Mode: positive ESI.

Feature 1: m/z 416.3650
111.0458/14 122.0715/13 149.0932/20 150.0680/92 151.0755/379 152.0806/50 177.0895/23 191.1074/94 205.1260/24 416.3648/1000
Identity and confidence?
Ranked ion formulas (unconfirmed): C24H51NO2P+ 0.14. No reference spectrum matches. Observed at 564 s.

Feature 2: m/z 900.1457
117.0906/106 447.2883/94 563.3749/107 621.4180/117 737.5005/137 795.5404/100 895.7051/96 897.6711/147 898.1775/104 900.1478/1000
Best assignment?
No confident formula. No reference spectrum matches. Observed at 559 s.

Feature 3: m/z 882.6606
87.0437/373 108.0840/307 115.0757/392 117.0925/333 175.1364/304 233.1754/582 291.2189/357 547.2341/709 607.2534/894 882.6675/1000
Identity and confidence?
Low-mass fragments fit 115.0757 C6H11O2+, 87.0437 C4H7O2+. No confident formula. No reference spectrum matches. Observed at 565 s.

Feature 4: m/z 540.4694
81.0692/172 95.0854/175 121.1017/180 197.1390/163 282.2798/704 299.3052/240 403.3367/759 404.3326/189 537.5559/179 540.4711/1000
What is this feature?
Low-mass fragments fit 121.1017 C9H13+, 95.0854 C7H11+, 81.0692 C6H9+. No confident formula. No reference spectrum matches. Observed at 567 s.

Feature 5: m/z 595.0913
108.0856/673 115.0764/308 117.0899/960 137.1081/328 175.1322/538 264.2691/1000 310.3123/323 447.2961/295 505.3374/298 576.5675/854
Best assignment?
No confident formula. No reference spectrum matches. Observed at 560 s.

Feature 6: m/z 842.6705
261.2214/172 [C18H29O+] 278.2462/157 [C18H32NO+] 662.6100/604 [C42H80NO4+ (loss of C6H12O6)] 663.6074/223 [C46H79O2+ (loss of C2H13NO8)] 680.6188/1000 [C42H82NO5+ (loss of C6H10O5)] 681.6196/500 840.2788/128 840.6595/146 841.0770/178 842.6681/177 [C48H92NO10+ precursor]
Best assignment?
Ion C48H92NO10+, likely [M+H]+ of C48H91NO10; structure open. (p = 0.81). Observed at 564 s.

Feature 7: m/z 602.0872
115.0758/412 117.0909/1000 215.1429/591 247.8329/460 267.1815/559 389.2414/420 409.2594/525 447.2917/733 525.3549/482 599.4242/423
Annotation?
Low-mass fragments fit 115.0758 C6H11O2+. No confident formula. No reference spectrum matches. Observed at 559 s.

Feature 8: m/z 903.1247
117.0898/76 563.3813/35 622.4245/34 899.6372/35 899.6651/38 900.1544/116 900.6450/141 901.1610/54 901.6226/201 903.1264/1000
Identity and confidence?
No confident formula. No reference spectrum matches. Observed at 555 s.

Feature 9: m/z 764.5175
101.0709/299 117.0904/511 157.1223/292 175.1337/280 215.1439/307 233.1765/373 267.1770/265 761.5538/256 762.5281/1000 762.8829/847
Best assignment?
Best ion formula, uncertain: C43H75NO8P+. This scan alone may not settle the call. Observed at 563 s.

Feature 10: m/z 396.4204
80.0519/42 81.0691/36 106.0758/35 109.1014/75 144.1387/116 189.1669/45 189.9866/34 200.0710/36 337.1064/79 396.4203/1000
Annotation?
Best ion formula, uncertain: C26H54NO+. This scan alone may not settle the call. Observed at 564 s.

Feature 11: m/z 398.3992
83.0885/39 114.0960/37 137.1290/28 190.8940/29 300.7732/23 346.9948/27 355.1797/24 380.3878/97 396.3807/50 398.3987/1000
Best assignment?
Ion formula C25H52NO2+; adduct and structure open. Observed at 553 s.

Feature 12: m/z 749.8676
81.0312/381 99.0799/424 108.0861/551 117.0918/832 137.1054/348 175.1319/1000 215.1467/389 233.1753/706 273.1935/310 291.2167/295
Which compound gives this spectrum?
Low-mass fragments fit 117.0918 C6H13O2+. No confident formula. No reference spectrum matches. Observed at 553 s.

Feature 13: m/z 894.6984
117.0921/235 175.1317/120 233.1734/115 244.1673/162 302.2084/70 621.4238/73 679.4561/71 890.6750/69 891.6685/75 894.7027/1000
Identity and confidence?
Best ion formula, uncertain: C50H97NNaO10+. Another ion of the same compound would help confirm this. Observed at 553 s.

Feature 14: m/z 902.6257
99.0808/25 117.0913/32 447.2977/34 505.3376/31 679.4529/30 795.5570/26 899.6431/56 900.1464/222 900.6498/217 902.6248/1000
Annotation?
Low-mass fragments fit 117.0913 C6H13O2+, 99.0808 C6H11O+. No confident formula. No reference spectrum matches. Observed at 557 s.

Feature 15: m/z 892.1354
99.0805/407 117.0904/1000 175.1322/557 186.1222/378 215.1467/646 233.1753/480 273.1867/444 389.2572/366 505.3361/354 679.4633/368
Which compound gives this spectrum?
Low-mass fragments fit 99.0805 C6H11O+. No confident formula. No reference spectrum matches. Observed at 557 s.

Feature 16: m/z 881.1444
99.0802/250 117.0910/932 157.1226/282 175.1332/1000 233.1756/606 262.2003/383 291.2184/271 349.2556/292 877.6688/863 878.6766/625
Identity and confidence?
Low-mass fragments fit 157.1226 C9H17O2+, 117.0910 C6H13O2+. No confident formula. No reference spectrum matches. Observed at 557 s.

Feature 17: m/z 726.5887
262.2537/1000 [C18H32N+] 263.2579/206 280.2617/126 [C18H34NO+] 528.5159/75 [C36H66NO+ (loss of C6H14O7)] 546.5258/674 [C36H68NO2+ (loss of C6H12O6)] 547.5295/195 564.5338/81 [C36H70NO3+ (loss of C6H10O5)] 708.5806/738 709.5839/307 723.5652/120
Best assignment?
Tentatively the lipid HexCer 36:2;O2 (C42H79NO8, [M+H]+). (p = 0.63). Observed at 556 s.

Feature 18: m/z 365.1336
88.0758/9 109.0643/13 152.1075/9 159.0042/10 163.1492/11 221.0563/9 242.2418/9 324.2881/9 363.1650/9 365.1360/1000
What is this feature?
Best ion formula, uncertain: C20H22NaO5+. This scan alone may not settle the call. Observed at 567 s.

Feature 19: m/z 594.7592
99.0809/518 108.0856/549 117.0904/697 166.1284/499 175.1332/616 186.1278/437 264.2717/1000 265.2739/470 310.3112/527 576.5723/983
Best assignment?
Low-mass fragments fit 99.0809 C6H11O+. No confident formula. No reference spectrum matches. Observed at 559 s.

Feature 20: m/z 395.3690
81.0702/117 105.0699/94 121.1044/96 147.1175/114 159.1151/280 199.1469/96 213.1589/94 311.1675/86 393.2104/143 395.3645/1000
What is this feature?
Best ion formula, uncertain: C29H47+. This scan alone may not settle the call. Observed at 557 s.

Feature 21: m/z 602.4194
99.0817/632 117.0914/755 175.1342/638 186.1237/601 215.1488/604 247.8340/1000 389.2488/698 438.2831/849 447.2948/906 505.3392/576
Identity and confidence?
Low-mass fragments fit 117.0914 C6H13O2+. No confident formula. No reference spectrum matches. Observed at 561 s.

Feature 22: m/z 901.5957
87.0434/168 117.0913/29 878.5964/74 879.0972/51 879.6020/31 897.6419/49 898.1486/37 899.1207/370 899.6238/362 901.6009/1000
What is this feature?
Low-mass fragments fit 117.0913 C6H13O2+, 87.0434 C4H7O2+. No confident formula. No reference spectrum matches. Observed at 569 s.

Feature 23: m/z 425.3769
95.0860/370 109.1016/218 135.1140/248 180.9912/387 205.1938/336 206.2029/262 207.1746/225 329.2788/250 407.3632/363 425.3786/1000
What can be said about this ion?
Ion formula C30H49O+; adduct and structure open. Observed at 554 s.

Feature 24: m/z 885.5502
87.0448/308 [C4H7O2+] 115.0760/365 [C6H11O2+] 117.0920/431 175.1324/394 [C9H19O3+] 547.2380/555 548.2379/259 [C33H32N4O4+•] 607.2579/503 [C35H35N4O6+] 882.6602/1000 883.6662/500 885.5506/650 [C55H73N4O6+ precursor]
Annotation?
Ion C55H73N4O6+, likely [M+H]+ of C55H72N4O6; structure open. (p = 0.77). Observed at 565 s.
Structure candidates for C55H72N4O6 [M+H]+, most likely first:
- Pheophytin-b, C=Cc1c(C)c2cc3nc(c4c5[nH]c(cc6nc(cc1[nH]2)C(C=O)=C6CC)c(C)c5C(=O)C4C(=O)OC)C(CCC(=O)OCC=C(C)CCCC(C)CCCC(C)CCCC(C)C)C3C, p=30%
- C=CC1=C(C)C2=NC1=CC1=NC(=CC3=NC4=C(C5=NC(=C2)C(C)C5CCC(=O)OCC=C(C)CCCC(C)CCCC(C)CCCC(C)C)C(O)(C(=O)OC)C(=O)C4=C3C)C(CC)=C1C, p=4%
- other, p=66%

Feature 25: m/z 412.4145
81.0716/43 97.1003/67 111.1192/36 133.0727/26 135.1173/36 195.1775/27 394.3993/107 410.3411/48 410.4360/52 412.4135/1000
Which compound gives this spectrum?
Best ion formula, uncertain: C26H54NO2+. Observed at 571 s.

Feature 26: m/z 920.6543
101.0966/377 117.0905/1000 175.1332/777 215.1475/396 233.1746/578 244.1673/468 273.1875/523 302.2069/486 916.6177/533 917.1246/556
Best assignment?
Low-mass fragments fit 101.0966 C6H13O+. No confident formula. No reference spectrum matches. Observed at 570 s.

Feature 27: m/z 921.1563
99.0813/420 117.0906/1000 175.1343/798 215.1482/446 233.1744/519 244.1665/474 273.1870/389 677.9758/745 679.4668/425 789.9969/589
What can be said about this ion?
No confident formula. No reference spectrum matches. Observed at 569 s.

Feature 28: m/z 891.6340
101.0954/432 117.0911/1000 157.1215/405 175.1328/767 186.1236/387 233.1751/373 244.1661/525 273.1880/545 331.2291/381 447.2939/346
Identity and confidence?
Low-mass fragments fit 117.0911 C6H13O2+. No confident formula. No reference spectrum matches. Observed at 558 s.

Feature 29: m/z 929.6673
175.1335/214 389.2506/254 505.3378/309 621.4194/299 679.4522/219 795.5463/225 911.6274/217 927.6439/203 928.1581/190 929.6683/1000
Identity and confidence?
No confident formula. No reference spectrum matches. Observed at 569 s.

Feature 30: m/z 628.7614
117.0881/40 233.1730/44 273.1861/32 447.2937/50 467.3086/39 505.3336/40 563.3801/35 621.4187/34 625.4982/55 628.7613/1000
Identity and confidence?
Likely inorganic or metal-containing ion. This scan alone may not settle the call. (p = 0.78). Observed at 571 s.

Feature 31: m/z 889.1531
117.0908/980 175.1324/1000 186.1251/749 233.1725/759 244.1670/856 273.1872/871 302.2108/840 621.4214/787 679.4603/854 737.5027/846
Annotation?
No confident formula. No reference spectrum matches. Observed at 563 s.

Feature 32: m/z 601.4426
81.0332/77 [C5H5O+] 89.0613/77 149.0983/66 317.1746/1000 [C19H25O4+] 319.1833/241 411.3604/185 [C29H47O+ (loss of C8H14O5)] 412.3637/74 598.4343/64 599.4304/211 601.4434/974 [C37H61O6+ precursor]
Annotation?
Best ion formula, uncertain: C37H61O6+. This scan alone may not settle the call. (p = 0.78). Observed at 553 s.

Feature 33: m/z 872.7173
117.0891/171 262.2529/207 [C18H32N+] 280.2626/209 [C18H34NO+] 447.2926/126 [C23H43O8+] 621.4183/132 692.6560/459 [C44H86NO4+ (loss of C6H12O6)] 693.6527/260 [C48H85O2+ (loss of C2H13NO8)] 710.6661/1000 [C44H88NO5+ (loss of C6H10O5)] 711.6675/555 [C48H87O3+ (loss of C2H11NO7)] 871.1241/642
Which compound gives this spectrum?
Probably HexCer 44:1;O4, C50H97NO10, as [M+H]+. (p = 0.88). Observed at 553 s.

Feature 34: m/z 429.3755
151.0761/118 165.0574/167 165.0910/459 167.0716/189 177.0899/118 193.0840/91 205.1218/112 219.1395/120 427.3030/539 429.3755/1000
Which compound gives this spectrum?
No confident formula. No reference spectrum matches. Observed at 553 s.

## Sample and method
Organism: Homo sapiens
MS platform: maXis
Study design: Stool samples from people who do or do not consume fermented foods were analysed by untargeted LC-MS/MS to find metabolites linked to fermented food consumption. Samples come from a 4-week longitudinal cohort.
Material: feces
Study: Danone fermentation study
Repository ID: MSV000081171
